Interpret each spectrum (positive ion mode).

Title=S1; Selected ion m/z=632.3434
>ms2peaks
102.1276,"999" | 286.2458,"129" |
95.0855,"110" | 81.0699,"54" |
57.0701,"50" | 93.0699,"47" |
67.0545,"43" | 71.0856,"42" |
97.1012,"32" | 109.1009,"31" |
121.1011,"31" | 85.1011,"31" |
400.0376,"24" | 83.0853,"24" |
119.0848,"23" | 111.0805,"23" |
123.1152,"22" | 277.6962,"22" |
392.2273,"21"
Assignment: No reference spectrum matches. Tentative formulas, best first: C34H50NO10+ (80% of fragment height). Fragments with one fitting formula: 102.1276 C6H16N+, 95.0855 C7H11+, 81.0699 C6H9+. Observed at 18.4 min. Collision energy 27.5.

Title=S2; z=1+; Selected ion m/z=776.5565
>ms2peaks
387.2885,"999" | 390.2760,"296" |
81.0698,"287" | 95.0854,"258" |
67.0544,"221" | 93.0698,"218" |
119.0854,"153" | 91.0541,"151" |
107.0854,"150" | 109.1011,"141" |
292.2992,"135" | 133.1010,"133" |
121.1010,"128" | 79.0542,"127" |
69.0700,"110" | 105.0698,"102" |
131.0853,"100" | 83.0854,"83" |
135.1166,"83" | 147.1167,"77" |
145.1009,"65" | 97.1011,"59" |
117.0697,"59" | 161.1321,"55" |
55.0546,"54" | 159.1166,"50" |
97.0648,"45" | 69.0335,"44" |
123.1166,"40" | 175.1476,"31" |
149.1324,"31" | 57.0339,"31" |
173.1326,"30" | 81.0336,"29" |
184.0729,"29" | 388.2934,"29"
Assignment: Fragments: 390.2760 C20H41NO4P+, 387.2885 C25H39O3+. Ion C45H79NO7P+, likely [M+H]+ of C45H78NO7P; structure open. Likely class: Glycerophospholipids. Observed at 18.4 min. Collision energy 27.5.

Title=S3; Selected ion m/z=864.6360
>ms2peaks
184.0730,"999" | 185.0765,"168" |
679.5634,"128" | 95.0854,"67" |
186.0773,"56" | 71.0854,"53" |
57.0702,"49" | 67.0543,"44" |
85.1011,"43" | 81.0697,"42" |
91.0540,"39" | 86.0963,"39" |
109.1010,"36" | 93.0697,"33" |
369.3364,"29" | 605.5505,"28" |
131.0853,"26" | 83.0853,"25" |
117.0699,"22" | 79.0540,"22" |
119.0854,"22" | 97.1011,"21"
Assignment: Probably PC 42:6, C50H88NO8P, as [M+H]+. What was isolated is the M+2 isotope of that ion. Observed at 18.4 min. Collision energy 27.5.

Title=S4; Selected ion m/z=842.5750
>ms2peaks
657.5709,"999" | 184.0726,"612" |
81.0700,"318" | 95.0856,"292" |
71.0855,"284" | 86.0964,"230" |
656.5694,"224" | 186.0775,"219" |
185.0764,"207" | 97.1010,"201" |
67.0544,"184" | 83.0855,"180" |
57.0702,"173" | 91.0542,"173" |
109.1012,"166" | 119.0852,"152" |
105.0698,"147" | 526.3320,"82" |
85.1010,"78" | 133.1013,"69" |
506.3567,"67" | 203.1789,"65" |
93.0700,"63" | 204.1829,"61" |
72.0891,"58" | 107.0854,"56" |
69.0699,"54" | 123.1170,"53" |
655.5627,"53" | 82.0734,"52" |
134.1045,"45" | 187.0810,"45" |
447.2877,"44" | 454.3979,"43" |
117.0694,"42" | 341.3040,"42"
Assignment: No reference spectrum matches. No formula scored well. Fragments with one fitting formula: 95.0856 C7H11+, 81.0700 C6H9+, 71.0855 C5H11+. Observed at 18.5 min. Collision energy 27.5.

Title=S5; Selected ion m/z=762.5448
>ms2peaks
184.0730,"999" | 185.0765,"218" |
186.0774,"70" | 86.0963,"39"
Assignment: Best ion formula, uncertain: C44H77NO7P+. Likely class: Glycerophospholipids. The spectrum may be mixed. Observed at 18.5 min. Collision energy 27.5.

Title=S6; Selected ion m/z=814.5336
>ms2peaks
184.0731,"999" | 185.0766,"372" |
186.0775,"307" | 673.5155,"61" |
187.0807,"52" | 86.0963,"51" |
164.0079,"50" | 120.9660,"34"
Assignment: Peaks explained: 164.0079 C2H8NNaO4P+, 86.0963 C5H12N+. Best ion formula, uncertain: C45H78NNaO8P+. Likely class: Glycerophospholipids. The spectrum may be mixed. Observed at 18.5 min. Collision energy 27.5.

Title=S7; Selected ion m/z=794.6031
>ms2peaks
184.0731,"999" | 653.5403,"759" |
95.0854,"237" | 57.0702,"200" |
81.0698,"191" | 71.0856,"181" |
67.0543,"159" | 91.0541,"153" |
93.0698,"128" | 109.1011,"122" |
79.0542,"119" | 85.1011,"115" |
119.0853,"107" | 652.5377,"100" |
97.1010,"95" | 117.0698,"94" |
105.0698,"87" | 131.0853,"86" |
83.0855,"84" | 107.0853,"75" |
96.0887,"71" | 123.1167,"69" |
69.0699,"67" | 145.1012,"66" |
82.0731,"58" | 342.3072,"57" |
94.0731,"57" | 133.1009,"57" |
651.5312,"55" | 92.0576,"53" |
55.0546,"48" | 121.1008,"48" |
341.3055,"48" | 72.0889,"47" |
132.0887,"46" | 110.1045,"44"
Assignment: Best ion formula, uncertain: C46H85NO7P+. The spectrum may be mixed. Observed at 18.5 min. Collision energy 27.5.

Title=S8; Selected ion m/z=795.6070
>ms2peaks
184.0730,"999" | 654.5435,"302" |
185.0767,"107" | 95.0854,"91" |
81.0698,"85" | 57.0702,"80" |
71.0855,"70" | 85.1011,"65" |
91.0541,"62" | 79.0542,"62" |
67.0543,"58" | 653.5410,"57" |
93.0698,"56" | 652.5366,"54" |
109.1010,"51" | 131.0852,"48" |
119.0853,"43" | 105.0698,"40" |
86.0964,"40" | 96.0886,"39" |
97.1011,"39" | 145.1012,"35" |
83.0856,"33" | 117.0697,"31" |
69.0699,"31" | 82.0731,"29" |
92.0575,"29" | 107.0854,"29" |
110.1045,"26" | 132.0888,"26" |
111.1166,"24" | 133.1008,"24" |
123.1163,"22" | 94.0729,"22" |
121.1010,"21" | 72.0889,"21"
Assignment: Probably PC O-38:5, C46H84NO7P, as [M+H]+. What was isolated is the M+1 isotope of that ion. The spectrum may be mixed. Observed at 18.5 min. Collision energy 27.5.

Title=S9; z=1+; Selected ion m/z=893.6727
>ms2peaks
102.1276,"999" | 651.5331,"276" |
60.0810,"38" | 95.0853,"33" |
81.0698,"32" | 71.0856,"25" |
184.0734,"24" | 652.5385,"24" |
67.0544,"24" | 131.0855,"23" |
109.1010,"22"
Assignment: Best ion formula, uncertain: C51H94N2O8P+. Observed at 18.5 min. Collision energy 27.5.

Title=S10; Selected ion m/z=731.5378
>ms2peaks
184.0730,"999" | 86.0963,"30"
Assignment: Best ion formula, uncertain: C40H77NO8P+. The spectrum may be mixed. Observed at 18.5 min. Collision energy 27.5.

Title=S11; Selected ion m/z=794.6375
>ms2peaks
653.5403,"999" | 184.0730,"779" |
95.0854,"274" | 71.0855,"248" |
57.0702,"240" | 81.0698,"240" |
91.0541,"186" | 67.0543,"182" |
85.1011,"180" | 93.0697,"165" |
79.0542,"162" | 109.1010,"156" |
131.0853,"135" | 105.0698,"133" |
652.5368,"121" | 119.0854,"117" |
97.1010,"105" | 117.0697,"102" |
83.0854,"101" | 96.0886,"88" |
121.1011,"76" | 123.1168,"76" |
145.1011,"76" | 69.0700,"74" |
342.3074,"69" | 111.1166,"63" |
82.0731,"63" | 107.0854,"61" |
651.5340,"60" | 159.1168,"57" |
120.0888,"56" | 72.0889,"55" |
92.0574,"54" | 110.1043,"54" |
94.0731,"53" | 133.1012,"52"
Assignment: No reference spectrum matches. No formula scored well. Fragments with one fitting formula: 95.0854 C7H11+, 71.0855 C5H11+, 57.0702 C4H9+. The spectrum may be mixed. Observed at 18.5 min. Collision energy 27.5.

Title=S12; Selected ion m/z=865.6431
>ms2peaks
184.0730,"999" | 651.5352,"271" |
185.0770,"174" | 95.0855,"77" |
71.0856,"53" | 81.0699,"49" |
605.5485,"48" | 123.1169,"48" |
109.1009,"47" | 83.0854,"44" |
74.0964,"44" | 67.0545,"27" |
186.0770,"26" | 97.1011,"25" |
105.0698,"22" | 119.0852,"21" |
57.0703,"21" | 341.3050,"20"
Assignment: Best ion formula, uncertain: C49H90N2O8P+. This ion alone may not settle the call. Observed at 18.6 min. Collision energy 27.5.

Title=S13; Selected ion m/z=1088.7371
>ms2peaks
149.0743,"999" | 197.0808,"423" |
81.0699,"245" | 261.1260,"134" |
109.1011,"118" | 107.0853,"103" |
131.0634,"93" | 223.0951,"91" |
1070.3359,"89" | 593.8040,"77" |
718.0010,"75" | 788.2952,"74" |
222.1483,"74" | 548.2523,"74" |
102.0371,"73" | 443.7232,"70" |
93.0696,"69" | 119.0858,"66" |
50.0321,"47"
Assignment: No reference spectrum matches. No formula scored well. Fragments with one fitting formula: 109.1011 C8H13+, 107.0853 C8H11+, 81.0699 C6H9+. Observed at 18.6 min. Collision energy 27.5.

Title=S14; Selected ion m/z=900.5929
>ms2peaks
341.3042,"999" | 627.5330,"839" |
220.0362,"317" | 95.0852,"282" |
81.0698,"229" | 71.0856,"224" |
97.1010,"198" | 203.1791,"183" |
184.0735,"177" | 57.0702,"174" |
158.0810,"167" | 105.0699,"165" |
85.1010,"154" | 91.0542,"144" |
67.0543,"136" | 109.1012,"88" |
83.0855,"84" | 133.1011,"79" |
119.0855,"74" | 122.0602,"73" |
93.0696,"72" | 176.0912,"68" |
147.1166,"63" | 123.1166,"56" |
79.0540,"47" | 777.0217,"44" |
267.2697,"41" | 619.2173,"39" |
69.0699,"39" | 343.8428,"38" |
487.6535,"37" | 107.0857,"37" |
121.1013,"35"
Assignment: Fragment formulas: 627.5330 C41H71O4+, 341.3042 C21H41O3+, 220.0362 C7H11NO5P+. Ion C48H87NO12P+, likely [M+H]+ of C48H86NO12P; structure open. Likely class: Glycerophospholipids. Observed at 18.6 min. Collision energy 27.5.

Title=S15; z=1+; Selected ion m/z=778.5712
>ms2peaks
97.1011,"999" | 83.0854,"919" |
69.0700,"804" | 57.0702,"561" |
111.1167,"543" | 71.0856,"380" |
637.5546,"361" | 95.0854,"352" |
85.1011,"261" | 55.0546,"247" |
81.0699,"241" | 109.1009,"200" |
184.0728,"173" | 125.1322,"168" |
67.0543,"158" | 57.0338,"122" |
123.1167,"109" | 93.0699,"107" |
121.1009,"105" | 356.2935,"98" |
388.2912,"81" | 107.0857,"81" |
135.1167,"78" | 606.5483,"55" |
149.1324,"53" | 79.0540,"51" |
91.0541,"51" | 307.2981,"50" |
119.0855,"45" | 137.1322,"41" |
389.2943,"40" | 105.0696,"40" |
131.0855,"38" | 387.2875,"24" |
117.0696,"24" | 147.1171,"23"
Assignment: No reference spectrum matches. No formula scored well. Neutral losses: C2H8NO4P to 637.5546. Fragments with one fitting formula: 97.1011 C7H13+, 83.0854 C6H11+, 69.0700 C5H9+. Observed at 18.6 min. Collision energy 27.5.

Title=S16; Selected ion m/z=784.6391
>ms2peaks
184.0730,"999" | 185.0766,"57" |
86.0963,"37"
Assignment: Probably SM 40:3;O2, C45H87N2O6P, as [M+H]+. What was isolated is the M+1 isotope of that ion. The spectrum may be mixed. Observed at 18.6 min. Collision energy 27.5.

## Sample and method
Mass spectrometer: Thermo Q Exactive Orbitrap
Study design: Heart lipidomics of wild type and CHCHD10 S55L heterozygous knock-in mice fed a control or high fat diet from in utero until 75 days. The study tests how high fat diet alters the heart lipid profile in mutant versus wild type mice.
Sample: run type: pooled QC; method: positive mode; sample source: Heart; genotype: WT; treatment: Control Diet
Project: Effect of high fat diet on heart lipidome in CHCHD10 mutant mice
